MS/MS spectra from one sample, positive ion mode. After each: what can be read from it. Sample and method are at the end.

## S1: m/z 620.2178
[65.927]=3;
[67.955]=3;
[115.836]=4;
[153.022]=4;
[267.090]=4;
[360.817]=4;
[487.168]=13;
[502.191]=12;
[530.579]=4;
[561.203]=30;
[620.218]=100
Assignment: Candidate ion formulas, none certain: C26H38NO16+ 0.15. RT = 386 s

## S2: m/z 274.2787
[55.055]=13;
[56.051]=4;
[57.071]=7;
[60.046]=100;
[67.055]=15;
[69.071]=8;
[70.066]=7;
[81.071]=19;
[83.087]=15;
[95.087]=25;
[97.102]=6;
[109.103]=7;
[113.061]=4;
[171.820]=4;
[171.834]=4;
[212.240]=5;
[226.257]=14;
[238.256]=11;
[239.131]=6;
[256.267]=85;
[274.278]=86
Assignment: Neutral losses: H2O to 256.267, 2 H2O to 238.256. Small ions: 70.066 C4H8N+, 69.071 C5H9+, 67.055 C5H7+, 60.046 C2H6NO+, 57.071 C4H9+, 55.055 C4H7+. RT = 386 s

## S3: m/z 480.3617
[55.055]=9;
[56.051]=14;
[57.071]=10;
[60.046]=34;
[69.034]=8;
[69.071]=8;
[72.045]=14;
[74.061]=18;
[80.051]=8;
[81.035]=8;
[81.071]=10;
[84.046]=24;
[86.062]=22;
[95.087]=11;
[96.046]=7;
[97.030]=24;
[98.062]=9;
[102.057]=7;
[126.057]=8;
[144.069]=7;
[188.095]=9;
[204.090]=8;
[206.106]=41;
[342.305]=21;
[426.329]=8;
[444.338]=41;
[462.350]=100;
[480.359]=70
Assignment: Neutral losses: H2O to 462.350, 2 H2O to 444.338. Small ions: 81.071 C6H9+, 74.061 C3H8NO+, 72.045 C3H6NO+, 69.034 C4H5O+, 60.046 C2H6NO+, 57.071 C4H9+, 56.051 C3H6N+, 55.055 C4H7+. RT = 388 s

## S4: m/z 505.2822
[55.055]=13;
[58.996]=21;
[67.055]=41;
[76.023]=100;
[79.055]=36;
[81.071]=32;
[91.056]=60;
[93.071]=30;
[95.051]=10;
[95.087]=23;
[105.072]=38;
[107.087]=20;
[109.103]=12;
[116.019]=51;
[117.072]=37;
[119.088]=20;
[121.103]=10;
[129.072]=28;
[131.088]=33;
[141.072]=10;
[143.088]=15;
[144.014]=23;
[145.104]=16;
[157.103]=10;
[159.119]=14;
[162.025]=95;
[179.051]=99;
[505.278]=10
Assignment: Small ions: 79.055 C6H7+, 67.055 C5H7+, 55.055 C4H7+. RT = 388 s

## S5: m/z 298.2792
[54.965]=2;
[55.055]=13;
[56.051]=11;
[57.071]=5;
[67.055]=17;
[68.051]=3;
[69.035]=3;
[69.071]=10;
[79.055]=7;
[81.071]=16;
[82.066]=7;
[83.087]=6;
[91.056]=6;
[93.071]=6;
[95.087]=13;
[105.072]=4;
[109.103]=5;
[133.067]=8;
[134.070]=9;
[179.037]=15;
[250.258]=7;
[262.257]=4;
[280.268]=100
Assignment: Neutral losses: H2O to 280.268. Small ions: 79.055 C6H7+, 69.071 C5H9+, 67.055 C5H7+, 57.071 C4H9+, 56.051 C3H6N+, 55.055 C4H7+. RT = 389 s

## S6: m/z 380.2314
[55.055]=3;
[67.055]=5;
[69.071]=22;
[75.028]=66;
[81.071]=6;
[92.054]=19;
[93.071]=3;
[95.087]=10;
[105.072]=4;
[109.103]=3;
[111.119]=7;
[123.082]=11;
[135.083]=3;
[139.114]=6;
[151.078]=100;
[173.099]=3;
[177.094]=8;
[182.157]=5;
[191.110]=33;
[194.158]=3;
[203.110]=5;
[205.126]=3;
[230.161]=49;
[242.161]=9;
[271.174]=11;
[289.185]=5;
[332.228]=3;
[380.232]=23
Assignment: Small ions: 69.071 C5H9+, 67.055 C5H7+. RT = 389 s

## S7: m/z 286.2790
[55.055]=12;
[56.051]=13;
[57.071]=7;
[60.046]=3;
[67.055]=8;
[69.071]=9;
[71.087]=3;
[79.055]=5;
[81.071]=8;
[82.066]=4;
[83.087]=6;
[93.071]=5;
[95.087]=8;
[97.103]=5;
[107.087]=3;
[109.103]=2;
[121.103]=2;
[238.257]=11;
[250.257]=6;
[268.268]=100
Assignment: Neutral losses: H2O to 268.268. Small ions: 69.071 C5H9+, 67.055 C5H7+, 57.071 C4H9+, 56.051 C3H6N+, 55.055 C4H7+. RT = 389 s

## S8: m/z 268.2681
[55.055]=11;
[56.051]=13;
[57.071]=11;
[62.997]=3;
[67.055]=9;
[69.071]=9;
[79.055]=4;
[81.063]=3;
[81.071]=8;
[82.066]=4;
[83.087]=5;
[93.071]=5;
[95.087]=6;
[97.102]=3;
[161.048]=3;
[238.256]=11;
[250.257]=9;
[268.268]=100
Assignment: Neutral losses: H2O to 250.257, CH2O to 238.256. Small ions: 67.055 C5H7+, 57.071 C4H9+, 56.051 C3H6N+, 55.055 C4H7+. RT = 390 s

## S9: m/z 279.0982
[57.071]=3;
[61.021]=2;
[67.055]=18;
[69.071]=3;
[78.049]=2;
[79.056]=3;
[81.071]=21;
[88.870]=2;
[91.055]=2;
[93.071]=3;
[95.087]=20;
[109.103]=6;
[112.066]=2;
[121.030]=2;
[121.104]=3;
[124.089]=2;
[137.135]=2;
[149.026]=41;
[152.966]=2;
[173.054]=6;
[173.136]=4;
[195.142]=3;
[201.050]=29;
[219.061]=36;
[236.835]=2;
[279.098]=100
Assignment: Ion formula probably C13H15N2O5+. The call may need more than this one scan. RT = 390 s

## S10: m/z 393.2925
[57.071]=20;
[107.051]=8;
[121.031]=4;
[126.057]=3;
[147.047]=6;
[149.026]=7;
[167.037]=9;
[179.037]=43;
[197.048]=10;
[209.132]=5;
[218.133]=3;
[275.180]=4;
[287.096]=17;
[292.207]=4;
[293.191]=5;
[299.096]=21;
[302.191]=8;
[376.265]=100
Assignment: Candidate ion formulas, none certain: C26H37N2O+ 0.74. If right, neutral C26H36N2O, [M+H]+. If C26H37N2O+: peaks explained: 376.265 C26H34NO+, 293.191 C21H25O+, 292.207 C21H26N+, 209.132 C16H17+, 57.071 C4H9+. Neutral losses: NH3 to 376.265. RT = 390 s

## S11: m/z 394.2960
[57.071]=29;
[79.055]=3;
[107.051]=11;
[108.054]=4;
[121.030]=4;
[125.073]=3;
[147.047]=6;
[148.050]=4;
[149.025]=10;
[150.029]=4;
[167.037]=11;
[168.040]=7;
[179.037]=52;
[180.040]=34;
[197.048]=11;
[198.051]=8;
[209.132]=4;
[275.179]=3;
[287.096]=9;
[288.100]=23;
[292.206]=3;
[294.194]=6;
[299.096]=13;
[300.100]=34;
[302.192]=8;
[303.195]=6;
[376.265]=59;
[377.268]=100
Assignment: The ion is C23H40NO4+. This scan alone may not settle the call. RT = 390 s

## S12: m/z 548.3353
[55.055]=6 [C4H7+];
[69.071]=6 [C5H9+];
[79.056]=7;
[81.071]=16;
[93.072]=9;
[95.087]=17;
[97.103]=8;
[105.072]=13;
[107.087]=11;
[109.103]=9;
[119.088]=13;
[121.103]=8;
[131.088]=6;
[133.103]=10;
[135.119]=6;
[145.104]=19;
[147.120]=12;
[159.120]=15;
[161.135]=7;
[171.119]=5;
[213.168]=8;
[227.183]=7;
[241.199]=7;
[397.316]=100;
[413.312]=7;
[415.327]=79;
[450.364]=5;
[468.375]=8
Assignment: Ion formula probably C27H51NO8P+. Class: Steroids and steroid derivatives. Estimated probability 0.69. RT = 391 s

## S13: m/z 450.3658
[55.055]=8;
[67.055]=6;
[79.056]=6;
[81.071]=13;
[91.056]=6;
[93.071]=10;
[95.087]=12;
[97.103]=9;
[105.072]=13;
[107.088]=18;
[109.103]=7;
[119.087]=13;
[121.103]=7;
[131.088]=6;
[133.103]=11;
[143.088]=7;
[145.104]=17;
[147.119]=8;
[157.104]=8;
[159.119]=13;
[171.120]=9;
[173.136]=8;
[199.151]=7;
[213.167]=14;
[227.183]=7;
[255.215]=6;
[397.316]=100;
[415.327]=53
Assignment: Neutral losses: H2O + NH3 to 415.327. Small ions: 67.055 C5H7+, 55.055 C4H7+. RT = 392 s

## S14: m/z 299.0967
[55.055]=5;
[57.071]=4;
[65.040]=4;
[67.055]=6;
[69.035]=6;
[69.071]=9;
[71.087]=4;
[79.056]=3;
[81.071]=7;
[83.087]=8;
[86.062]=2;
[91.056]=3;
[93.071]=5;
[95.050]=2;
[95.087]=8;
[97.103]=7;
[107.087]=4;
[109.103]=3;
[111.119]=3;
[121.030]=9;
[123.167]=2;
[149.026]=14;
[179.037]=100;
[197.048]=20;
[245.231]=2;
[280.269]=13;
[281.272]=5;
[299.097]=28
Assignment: Small ions: 81.071 C6H9+, 69.071 C5H9+, 69.035 C4H5O+, 67.055 C5H7+, 55.055 C4H7+. RT = 393 s

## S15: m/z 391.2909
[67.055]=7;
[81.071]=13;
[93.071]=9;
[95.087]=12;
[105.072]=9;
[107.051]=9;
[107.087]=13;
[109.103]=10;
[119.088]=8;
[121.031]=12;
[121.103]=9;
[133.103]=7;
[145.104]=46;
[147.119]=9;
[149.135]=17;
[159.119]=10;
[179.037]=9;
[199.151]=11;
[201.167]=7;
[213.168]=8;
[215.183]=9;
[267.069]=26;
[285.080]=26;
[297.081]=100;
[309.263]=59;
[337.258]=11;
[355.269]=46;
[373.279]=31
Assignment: Ion formula probably C21H40N2NaO3+. This ion alone may not settle the call. Some main peaks are unassigned, so the spectrum may be mixed. RT = 394 s

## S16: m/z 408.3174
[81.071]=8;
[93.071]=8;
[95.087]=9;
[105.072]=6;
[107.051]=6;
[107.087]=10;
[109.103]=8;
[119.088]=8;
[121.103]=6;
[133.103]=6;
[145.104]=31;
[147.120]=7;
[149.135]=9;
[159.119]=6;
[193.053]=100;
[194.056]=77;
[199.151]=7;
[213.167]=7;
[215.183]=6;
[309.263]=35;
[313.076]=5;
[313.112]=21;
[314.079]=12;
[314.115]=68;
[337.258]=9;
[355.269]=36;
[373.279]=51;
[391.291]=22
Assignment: Neutral losses: NH3 to 391.291, H2O + NH3 to 373.279. RT = 395 s

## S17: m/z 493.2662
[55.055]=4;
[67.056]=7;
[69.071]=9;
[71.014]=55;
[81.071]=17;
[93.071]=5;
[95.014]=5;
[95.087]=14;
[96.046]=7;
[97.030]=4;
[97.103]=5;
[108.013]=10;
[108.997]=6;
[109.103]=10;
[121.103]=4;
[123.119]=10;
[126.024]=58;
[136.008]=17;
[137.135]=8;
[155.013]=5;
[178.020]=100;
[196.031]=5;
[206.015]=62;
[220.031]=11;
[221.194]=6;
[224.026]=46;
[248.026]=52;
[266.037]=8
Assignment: Ion formula probably C24H37N4O7+. The call may need more than this one scan. RT = 397 s

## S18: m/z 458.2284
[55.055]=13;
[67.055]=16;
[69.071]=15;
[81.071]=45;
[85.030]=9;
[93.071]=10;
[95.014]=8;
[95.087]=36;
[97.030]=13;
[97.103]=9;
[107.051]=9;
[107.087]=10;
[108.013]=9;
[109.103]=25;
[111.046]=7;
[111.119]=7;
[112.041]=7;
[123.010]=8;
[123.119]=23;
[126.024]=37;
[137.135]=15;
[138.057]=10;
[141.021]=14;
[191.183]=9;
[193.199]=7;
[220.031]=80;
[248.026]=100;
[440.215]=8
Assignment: Small ions: 69.071 C5H9+, 67.055 C5H7+, 55.055 C4H7+. RT = 398 s

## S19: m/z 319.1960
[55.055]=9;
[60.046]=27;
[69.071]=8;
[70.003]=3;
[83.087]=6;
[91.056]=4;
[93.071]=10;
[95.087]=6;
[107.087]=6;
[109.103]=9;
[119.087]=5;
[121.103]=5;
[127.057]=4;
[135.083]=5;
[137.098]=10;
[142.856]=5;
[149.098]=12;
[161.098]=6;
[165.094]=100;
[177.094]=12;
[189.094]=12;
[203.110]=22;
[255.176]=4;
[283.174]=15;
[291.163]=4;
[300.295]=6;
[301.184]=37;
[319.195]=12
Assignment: Neutral losses: H2O to 301.184, 2 H2O to 283.174. Small ions: 69.071 C5H9+, 60.046 C2H6NO+, 55.055 C4H7+. RT = 400 s

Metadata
Species: Mus musculus
Instrument: Q Exactive
Title: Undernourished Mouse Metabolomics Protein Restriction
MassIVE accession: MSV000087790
